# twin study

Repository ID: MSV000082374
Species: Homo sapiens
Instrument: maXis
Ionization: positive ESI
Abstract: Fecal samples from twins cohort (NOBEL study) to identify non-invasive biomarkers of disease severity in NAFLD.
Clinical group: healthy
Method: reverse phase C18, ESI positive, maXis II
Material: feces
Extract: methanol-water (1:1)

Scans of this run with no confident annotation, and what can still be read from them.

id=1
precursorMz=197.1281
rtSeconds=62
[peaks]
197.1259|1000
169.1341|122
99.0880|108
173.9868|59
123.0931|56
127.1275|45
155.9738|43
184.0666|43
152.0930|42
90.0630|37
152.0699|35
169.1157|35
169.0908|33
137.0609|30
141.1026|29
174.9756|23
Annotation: Precursor loses CO to 169.1341, C2H7N to 152.0699. By mass alone: 169.1341 C9H17N2O+, 141.1026 C7H13N2O+.

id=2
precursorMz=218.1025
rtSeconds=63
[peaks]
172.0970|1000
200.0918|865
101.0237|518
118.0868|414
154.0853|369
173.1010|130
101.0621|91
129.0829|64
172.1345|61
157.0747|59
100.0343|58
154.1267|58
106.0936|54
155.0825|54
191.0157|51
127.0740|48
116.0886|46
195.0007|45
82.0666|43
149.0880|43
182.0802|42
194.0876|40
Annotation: [M+H]+ of C9H15NO5; best candidate, uncertain: 2-(3-carboxypropanoylamino)-3-methylbutanoic acid, CC(C)C(NC(=O)CCC(=O)O)C(=O)O. Likely class: Carboxylic acids and derivatives. Confidence 0.70.
Ranked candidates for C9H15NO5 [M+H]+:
  2-(3-carboxypropanoylamino)-3-methylbutanoic acid, CC(C)C(NC(=O)CCC(=O)O)C(=O)O, p=70%
  not listed, p=30%

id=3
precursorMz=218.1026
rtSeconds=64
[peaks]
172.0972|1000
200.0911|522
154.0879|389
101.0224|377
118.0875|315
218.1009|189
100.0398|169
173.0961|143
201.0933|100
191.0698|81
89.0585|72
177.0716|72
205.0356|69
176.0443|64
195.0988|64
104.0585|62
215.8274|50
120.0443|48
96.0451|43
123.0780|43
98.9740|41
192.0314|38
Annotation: [M+H]+ of C9H15NO5; best candidate, uncertain: 2-(3-carboxypropanoylamino)-3-methylbutanoic acid, CC(C)C(NC(=O)CCC(=O)O)C(=O)O. Likely class: Carboxylic acids and derivatives. A better scan would help confirm this. Confidence 0.55.
Ranked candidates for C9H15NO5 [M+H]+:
  2-(3-carboxypropanoylamino)-3-methylbutanoic acid, CC(C)C(NC(=O)CCC(=O)O)C(=O)O, p=55%
  not listed, p=45%

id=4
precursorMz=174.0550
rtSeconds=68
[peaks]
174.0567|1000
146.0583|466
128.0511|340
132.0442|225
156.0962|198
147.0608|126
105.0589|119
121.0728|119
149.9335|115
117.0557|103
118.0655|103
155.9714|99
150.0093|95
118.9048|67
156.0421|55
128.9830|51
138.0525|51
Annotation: Precursor loses C2H2O to 132.0442. By mass alone: 118.0655 C8H8N+.

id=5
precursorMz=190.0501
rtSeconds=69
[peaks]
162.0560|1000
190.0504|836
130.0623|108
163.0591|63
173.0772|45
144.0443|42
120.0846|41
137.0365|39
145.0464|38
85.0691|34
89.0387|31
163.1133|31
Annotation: The ion is C10H8NO3+. A better scan would help confirm this.

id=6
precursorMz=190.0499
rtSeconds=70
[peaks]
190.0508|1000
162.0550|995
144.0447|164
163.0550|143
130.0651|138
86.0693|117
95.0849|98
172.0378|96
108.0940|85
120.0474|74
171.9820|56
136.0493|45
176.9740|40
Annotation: [M+H]+ of C10H7NO3; best candidate, uncertain: Kynurenic acid, O=C(O)c1cc(=O)c2ccccc2[nH]1. A better scan would help confirm this. Confidence 0.60.
Ranked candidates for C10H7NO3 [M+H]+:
  Kynurenic acid, O=C(O)c1cc(=O)c2ccccc2[nH]1, p=60%
  8-hydroxy-2-quinolinecarboxylic acid, O=C(O)c1ccc2cccc(O)c2n1, p=5%
  not listed, p=35%

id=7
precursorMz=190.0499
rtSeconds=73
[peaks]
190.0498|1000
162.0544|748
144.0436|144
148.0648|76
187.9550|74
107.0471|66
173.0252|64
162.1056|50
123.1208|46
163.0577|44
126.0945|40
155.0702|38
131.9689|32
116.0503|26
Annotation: [M+H]+ of C10H7NO3; best candidate, uncertain: Kynurenic acid, O=C(O)c1cc(=O)c2ccccc2[nH]1. A better scan would help confirm this. Confidence 0.60.
Ranked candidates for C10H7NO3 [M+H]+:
  Kynurenic acid, O=C(O)c1cc(=O)c2ccccc2[nH]1, p=60%
  8-hydroxy-2-quinolinecarboxylic acid, O=C(O)c1ccc2cccc(O)c2n1, p=4%
  not listed, p=36%

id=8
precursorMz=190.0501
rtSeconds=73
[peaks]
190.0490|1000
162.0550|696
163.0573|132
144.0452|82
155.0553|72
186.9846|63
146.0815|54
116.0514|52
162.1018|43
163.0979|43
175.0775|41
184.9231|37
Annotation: [M+H]+ of C10H7NO3; best candidate, uncertain: Kynurenic acid, O=C(O)c1cc(=O)c2ccccc2[nH]1. A better scan would help confirm this. Confidence 0.60.
Ranked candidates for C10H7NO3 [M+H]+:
  Kynurenic acid, O=C(O)c1cc(=O)c2ccccc2[nH]1, p=60%
  8-hydroxy-2-quinolinecarboxylic acid, O=C(O)c1ccc2cccc(O)c2n1, p=4%
  not listed, p=36%

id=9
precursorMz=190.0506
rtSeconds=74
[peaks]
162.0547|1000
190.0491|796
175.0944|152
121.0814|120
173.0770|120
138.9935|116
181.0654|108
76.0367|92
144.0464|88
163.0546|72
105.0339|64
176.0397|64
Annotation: [M+H]+ of C10H7NO3; best candidate, uncertain: Kynurenic acid, O=C(O)c1cc(=O)c2ccccc2[nH]1. A better scan would help confirm this. Confidence 0.60.
Ranked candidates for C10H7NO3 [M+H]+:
  Kynurenic acid, O=C(O)c1cc(=O)c2ccccc2[nH]1, p=60%
  8-hydroxy-2-quinolinecarboxylic acid, O=C(O)c1ccc2cccc(O)c2n1, p=4%
  not listed, p=36%

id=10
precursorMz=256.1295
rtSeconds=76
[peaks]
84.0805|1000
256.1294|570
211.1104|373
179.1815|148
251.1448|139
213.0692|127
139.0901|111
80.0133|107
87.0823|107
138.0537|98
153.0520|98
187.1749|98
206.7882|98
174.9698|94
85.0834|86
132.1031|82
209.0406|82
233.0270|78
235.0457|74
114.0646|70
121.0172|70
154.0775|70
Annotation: By mass alone: 84.0805 C5H10N+, 80.0133 C4H2NO+.

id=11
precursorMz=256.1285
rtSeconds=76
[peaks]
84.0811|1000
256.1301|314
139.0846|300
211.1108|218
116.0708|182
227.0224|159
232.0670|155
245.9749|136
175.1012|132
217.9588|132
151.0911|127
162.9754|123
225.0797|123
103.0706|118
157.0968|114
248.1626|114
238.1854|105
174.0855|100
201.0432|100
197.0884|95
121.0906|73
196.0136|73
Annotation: By mass alone: 116.0708 C5H10NO2+, 84.0811 C5H10N+.

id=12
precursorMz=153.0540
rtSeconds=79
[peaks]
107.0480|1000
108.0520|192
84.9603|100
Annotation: The ion is C8H9O3+. A better scan would help confirm this.

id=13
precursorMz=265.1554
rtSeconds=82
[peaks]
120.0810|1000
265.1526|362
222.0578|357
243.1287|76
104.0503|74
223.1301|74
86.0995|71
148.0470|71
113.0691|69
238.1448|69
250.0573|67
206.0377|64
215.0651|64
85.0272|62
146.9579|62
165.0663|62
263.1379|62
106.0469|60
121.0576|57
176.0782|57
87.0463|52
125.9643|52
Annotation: Likely formula C14H20N2O3 ([M+H]+, ion C14H21N2O3+). Confidence 0.71.

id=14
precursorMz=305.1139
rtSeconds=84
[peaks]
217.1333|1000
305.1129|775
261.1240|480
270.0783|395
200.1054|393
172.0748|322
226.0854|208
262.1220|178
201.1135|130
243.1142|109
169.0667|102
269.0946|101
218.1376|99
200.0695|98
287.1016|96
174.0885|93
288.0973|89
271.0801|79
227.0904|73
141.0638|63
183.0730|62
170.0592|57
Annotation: Likely formula C15H16N2O5 ([M+H]+, ion C15H17N2O5+). A better scan would help confirm this. Confidence 0.73.

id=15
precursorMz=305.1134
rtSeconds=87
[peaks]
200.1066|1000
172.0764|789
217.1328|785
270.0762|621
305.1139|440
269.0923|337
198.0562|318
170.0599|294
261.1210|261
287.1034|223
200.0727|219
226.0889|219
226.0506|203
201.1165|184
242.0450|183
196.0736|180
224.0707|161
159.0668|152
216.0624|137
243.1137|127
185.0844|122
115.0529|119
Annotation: Likely formula C15H16N2O5 ([M+H]+, ion C15H17N2O5+). A better scan would help confirm this. Confidence 0.74.

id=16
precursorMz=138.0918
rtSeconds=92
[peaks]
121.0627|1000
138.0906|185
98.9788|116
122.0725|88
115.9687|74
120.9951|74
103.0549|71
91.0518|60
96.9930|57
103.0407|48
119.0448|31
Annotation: The ion is C8H12NO+. A better scan would help confirm this.

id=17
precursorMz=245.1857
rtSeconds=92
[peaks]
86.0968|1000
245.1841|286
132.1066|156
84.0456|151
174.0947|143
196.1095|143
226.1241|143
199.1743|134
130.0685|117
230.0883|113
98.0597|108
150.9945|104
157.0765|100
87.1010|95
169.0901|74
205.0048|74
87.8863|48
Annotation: [M+H]+ of C12H24N2O3; a weak lead is Leucylleucine, CC(C)CC(N)C(=O)NC(CC(C)C)C(=O)O or something close to it.

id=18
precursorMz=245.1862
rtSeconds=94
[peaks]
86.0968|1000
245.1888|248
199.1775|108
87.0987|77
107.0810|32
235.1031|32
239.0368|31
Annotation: Likely formula C12H24N2O3 ([M+H]+, ion C12H25N2O3+). A better scan would help confirm this. Confidence 0.88.
Ranked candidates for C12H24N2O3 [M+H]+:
  Leucylleucine, CC(C)CC(N)C(=O)NC(CC(C)C)C(=O)O, p=23%
  H-Leu-Ile-OH, CCC(C)C(NC(=O)C(N)CC(C)C)C(=O)O, p=9%
  H-Ile-Leu-OH, CCC(C)C(N)C(=O)NC(CC(C)C)C(=O)O, p=4%
  not listed, p=64%

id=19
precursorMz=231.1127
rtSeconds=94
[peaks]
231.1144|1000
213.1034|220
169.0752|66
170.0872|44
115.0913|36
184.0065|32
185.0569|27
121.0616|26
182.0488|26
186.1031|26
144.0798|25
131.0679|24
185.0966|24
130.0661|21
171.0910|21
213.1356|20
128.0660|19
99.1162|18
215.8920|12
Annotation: By mass alone: 144.0798 C10H10N+, 99.1162 C7H15+.

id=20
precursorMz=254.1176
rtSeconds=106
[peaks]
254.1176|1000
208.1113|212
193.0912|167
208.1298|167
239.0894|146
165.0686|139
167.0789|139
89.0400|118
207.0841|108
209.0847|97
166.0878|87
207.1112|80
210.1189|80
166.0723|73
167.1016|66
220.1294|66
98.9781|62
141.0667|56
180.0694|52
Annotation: Precursor loses H2S to 220.1294, CH2O2 to 208.1113.

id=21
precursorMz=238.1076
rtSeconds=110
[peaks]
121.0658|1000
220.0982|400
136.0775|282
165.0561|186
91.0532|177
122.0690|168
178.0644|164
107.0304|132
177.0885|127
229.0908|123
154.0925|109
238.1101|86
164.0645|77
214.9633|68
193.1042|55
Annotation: Best ion formula, uncertain: C12H16NO4+. A better scan would help confirm this.

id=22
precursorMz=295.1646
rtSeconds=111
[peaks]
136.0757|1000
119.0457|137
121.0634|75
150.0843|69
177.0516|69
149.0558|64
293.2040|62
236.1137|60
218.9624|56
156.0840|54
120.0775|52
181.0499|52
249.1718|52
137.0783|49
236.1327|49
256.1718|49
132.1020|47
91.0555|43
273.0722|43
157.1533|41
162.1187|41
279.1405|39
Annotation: Likely formula C15H22N2O4 ([M+H]+, ion C15H23N2O4+). A better scan would help confirm this. Confidence 0.89.
